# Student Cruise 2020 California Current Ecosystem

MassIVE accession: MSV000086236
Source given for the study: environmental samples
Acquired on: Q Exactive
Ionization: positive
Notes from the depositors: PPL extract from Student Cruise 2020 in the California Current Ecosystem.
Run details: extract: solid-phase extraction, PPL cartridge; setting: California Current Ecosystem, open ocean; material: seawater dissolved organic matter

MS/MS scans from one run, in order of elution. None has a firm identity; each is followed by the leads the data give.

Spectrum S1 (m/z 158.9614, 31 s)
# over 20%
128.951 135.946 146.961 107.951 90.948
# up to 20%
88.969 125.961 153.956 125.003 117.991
Reads as inorganic or metal-containing ion.

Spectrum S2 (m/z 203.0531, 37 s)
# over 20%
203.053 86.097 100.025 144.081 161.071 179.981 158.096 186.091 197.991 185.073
Formula: undetermined. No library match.

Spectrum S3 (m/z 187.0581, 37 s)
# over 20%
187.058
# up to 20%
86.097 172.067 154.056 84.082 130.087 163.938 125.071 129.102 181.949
Formula: undetermined. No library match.

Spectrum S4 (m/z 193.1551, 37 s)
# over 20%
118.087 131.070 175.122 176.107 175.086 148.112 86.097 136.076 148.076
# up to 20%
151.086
Low-mass fragments fit 118.087 C5H12NO2+, 86.097 C5H12N+. Commonly read as 86.097 (leucine or isoleucine immonium), though other structures fit. Formula: undetermined. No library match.

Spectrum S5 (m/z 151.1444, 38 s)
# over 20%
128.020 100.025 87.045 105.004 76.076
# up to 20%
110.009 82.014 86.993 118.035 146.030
Low-mass fragments fit 76.076 C3H10NO+. Formula: undetermined. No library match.

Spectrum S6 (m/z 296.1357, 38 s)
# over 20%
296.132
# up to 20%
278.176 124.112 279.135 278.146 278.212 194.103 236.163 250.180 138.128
Low-mass fragments fit 138.128 C9H16N+, 124.112 C8H14N+. Formula: undetermined. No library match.

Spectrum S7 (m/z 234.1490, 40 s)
# over 20%
234.149 [C14H20NO2+ precursor]
# up to 20%
216.102 216.138 [C14H18NO+ (H2O lost)] 188.143 [C13H18N+ (CH2O2 lost)] 174.128 [C12H16N+ (C2H4O2 lost)] 188.107 [C12H14NO+ (C2H6O lost)] 160.113 [C11H14N+ (C3H6O2 lost)] 202.124 [C13H16NO+ (CH4O lost)] 146.096 [C10H12N+ (C4H8O2 lost)] 192.101
The ion is C14H20NO2+.

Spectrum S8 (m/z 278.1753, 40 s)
# over 20%
278.176 [C16H24NO3+ precursor]
# up to 20%
260.166 [C16H22NO2+ (H2O lost)] 163.087 260.126 100.076 [C5H10NO+] 261.124 232.169 204.138 [C13H18NO+ (C3H6O2 lost)] 233.164 234.148
Likely formula C16H23NO3 ([M+H]+, ion C16H24NO3+).

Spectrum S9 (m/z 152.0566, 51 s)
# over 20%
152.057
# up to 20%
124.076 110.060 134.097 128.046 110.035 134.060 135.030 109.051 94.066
The ion is C5H6N5O+.

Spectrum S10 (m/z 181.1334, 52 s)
# over 20%
181.133 [C10H17N2O+ precursor] 124.076 [C7H10NO+ (C3H7N lost)] 163.087
# up to 20%
164.071 136.112 [C9H14N+ (CH3NO lost)] 136.076 [C8H10NO+ (C2H7N lost)] 164.107 [C10H14NO+ (NH3 lost)] 140.107 [C8H14NO+ (C2H3N lost)] 122.060 [C7H8NO+ (C3H9N lost)] 153.065
Ion formula probably C10H17N2O+.

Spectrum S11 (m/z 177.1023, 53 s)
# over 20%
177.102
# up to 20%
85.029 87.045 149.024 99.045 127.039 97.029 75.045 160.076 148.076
Likely formula C10H12N2O ([M+H]+, ion C10H13N2O+).

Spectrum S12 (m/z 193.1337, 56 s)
# over 20%
193.133 [C11H17N2O+ precursor] 146.060
# up to 20%
122.060 [C7H8NO+ (C4H9N lost)] 138.092 [C8H12NO+ (C3H5N lost)] 148.112 [C10H14N+ (CH3NO lost)] 176.107 [C11H14NO+ (NH3 lost)] 175.087 94.066 [C6H8N+ (C5H9NO lost)] 152.107 [C9H14NO+ (C2H3N lost)] 147.047
The ion is C11H17N2O+.

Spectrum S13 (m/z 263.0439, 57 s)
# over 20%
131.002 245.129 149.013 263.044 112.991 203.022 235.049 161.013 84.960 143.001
Likely calcium adduct ion: CaC8H15O7+.

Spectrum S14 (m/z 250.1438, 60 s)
# over 20%
250.145 [C14H20NO3+ precursor]
# up to 20%
218.102 138.055 [C7H8NO2+] 126.055 [C6H8NO2+] 111.045 [C6H7O2+] 200.092 90.056 [C3H8NO2+] 182.082 [C9H12NO3+ (C5H8 lost)] 85.029 [C4H5O2+] 128.071 [C6H10NO2+]
The ion is C14H20NO3+.

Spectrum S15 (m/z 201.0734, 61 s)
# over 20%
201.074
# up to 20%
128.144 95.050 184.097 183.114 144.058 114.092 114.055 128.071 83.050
Low-mass fragments fit 128.071 C6H10NO2+. Formula: undetermined. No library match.

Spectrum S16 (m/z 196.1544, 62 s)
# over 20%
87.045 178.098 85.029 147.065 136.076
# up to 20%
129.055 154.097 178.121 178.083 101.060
Ion formula probably C8H22NO4+.

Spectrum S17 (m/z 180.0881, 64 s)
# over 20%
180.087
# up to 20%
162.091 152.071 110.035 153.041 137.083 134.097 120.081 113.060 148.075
Likely formula C7H9N5O ([M+H]+, ion C7H10N5O+).

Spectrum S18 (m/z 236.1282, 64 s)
# over 20%
236.129 [C13H18NO3+ precursor]
# up to 20%
218.118 [C13H16NO2+ (H2O lost)] 218.154 111.044 [C6H7O2+] 176.107 [C11H14NO+ (C2H4O2 lost)] 204.087 191.118 168.066 [C8H10NO3+ (C5H8 lost)] 186.077 200.107 [C13H14NO+ (2 H2O lost)]
Likely formula C13H17NO3 ([M+H]+, ion C13H18NO3+).

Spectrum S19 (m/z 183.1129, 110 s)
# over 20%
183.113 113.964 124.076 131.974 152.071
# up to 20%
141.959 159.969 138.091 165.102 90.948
Ion formula probably C9H15N2O2+.

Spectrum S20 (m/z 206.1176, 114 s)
# over 20%
206.117 [C12H16NO2+ precursor]
# up to 20%
188.106 160.112 [C11H14N+ (CH2O2 lost)] 113.060 [C6H9O2+ (C6H7N lost)] 160.075 [C10H10NO+ (C2H6O lost)] 145.088 188.143 118.086 [C5H12NO2+ (C7H4 lost)] 178.122 [C11H16NO+ (CO lost)] 174.102
The ion is C12H16NO2+.

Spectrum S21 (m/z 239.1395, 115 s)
# over 20%
89.060 239.138 [C12H19N2O3+ precursor] 133.086
# up to 20%
221.129 [C12H17N2O2+ (H2O lost)] 151.096 177.113 126.091 195.124 194.117 222.111
Likely formula C12H18N2O3 ([M+H]+, ion C12H19N2O3+).
Chance of each structure for C12H18N2O3 [M+H]+: Secobarbital, C=CCC1(C(C)CCC)C(O)=NC(=O)N=C1O: 0.15 | other: 0.85

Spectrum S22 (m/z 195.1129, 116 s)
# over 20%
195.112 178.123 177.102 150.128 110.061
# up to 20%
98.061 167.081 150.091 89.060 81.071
Ion formula probably C10H15N2O2+.

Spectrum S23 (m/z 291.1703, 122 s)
# over 20%
273.160 [C16H21N2O2+ (H2O lost)] 291.171 [C16H23N2O3+ precursor]
# up to 20%
202.123 255.150 209.136 245.128 246.150 134.096
Tentatively Procaterol, CCC(NC(C)C)C(O)c1ccc(O)c2nc(O)ccc12 or a related isomer (C16H22N2O3, [M+H]+).
Chance of each structure for C16H22N2O3 [M+H]+: Procaterol, CCC(NC(C)C)C(O)c1ccc(O)c2nc(O)ccc12: 0.39 | CC1CC23NC4CCN2C(=O)CCC32C(CC(=O)C42)C1O (in silico): 0.03 | other: 0.58

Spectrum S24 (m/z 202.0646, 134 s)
# over 20%
202.065 [C7H12N3O2S+ precursor] 111.056 [C5H7N2O+ (C2H5NOS lost)]
# up to 20%
95.061 [C5H7N2+] 128.071 [C6H10NO2+ (CH2N2S lost)] 83.050 [C5H7O+] 125.060 110.060 [C6H8NO+ (CH4N2OS lost)] 111.045 [C6H7O2+ (CH5N3S lost)] 142.086 [C7H12NO2+ (N2S lost)] 84.045 [C4H6NO+]
Ion formula probably C7H12N3O2S+.

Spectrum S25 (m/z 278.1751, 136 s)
# over 20%
278.176 [C16H24NO3+ precursor]
# up to 20%
260.131 128.071 [C6H10NO2+] 261.123 228.123 246.134 233.128 110.060 [C6H8NO+] 260.166 83.050 [C5H7O+]
The ion is C16H24NO3+.

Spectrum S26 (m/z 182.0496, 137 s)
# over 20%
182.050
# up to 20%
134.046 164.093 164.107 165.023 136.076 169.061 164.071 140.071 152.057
Likely formula C6H7N5S ([M+H]+, ion C6H8N5S+).

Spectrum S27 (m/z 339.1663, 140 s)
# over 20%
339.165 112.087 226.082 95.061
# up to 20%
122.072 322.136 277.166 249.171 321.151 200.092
Tentative formulas, best first: C15H23N4O5+ 0.69. The first would be C15H22N4O5 as [M+H]+. If C15H23N4O5+: assigned ions: 277.166 C14H21N4O2+, 249.171 C13H21N4O+, 226.082 C9H12N3O4+, 200.092 C9H14NO4+, 122.072 C6H8N3+, 112.087 C5H10N3+, 95.061 C5H7N2+. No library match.

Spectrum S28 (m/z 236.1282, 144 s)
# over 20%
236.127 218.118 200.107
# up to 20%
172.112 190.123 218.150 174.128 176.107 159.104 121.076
Losses from the precursor: H2O to 218.118, 2 H2O to 200.107, CH2O2 to 190.123, CH2O2 + H2O to 172.112. Tentative formulas, best first: C13H18NO3+ 0.97. The first would be C13H17NO3 as [M+H]+. If C13H18NO3+: assigned ions: 218.118 C13H16NO2+, 200.107 C13H14NO+, 190.123 C12H16NO+, 176.107 C11H14NO+, 174.128 C12H16N+, 172.112 C12H14N+. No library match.

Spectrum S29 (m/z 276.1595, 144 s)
# over 20%
276.161 [C16H22NO3+ precursor]
# up to 20%
258.148 259.107 214.160 [C15H20N+ (CH2O3 lost)] 231.113 259.145 258.118 216.103 [C13H14NO2+ (C3H8O lost)] 216.139 [C14H18NO+ (C2H4O2 lost)] 214.124 [C14H16NO+ (C2H6O2 lost)]
The ion is C16H22NO3+.
Chance of each structure for C16H21NO3 [M+H]+: Annotine, CC12CC34C5CCCN3CC=CC4(O)C1CC5OC2=O: 0.18 | other: 0.82

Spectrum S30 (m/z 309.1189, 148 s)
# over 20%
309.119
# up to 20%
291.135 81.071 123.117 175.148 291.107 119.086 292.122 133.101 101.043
Low-mass fragments fit 81.071 C6H9+. Formula: undetermined. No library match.
